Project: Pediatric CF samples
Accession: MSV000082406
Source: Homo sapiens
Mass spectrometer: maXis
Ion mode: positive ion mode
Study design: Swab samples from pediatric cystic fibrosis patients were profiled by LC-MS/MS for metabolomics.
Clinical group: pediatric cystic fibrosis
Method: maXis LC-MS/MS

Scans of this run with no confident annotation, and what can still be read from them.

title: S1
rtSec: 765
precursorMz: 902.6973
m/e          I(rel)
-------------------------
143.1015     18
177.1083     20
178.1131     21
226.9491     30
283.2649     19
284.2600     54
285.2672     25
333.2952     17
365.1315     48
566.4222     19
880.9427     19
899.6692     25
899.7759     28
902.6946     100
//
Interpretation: Unknown.

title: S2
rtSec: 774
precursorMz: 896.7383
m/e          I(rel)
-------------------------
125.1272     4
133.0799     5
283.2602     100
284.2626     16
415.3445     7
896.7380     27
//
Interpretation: Tentative composition C49H102NO12+. Much of the strong signal is not assigned to this ion.

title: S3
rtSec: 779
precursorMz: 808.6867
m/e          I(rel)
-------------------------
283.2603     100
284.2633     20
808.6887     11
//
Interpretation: Tentative composition C45H94NO10+. A better scan would help confirm this.

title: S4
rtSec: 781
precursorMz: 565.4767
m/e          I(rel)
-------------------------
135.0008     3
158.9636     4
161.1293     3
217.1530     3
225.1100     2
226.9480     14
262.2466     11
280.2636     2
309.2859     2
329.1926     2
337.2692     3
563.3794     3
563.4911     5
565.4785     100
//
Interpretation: Tentative composition C33H66NaO5+. Another ion of the same compound would help confirm this.

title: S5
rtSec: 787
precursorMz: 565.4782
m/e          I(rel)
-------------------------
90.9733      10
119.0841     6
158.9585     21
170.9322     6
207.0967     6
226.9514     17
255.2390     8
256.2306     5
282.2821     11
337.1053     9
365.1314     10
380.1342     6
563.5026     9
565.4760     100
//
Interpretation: Tentative composition C33H66NaO5+. Another ion of the same compound would help confirm this.

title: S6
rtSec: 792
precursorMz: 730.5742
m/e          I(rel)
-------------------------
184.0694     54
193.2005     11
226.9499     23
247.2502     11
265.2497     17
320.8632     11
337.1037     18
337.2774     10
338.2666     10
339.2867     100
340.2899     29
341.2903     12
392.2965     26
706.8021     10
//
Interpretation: Composition C41H81NO7P+; not identified further.

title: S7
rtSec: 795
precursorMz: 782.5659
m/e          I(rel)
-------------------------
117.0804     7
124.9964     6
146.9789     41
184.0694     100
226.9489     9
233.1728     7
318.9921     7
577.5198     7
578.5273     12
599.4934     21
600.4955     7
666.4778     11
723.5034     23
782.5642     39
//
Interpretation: Tentative composition C44H81NO8P+.

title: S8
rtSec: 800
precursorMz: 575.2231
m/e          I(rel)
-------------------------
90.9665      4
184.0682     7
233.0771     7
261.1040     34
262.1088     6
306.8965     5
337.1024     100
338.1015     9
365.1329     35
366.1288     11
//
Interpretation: Tentative formulas, best first: C29H39N2O6S2+ (score 0.10, explains 78%).

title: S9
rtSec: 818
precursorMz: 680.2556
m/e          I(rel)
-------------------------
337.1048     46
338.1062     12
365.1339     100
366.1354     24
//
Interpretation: Tentative formulas, best first: C23H47NNaO20+ (score 0.09, explains 81%).
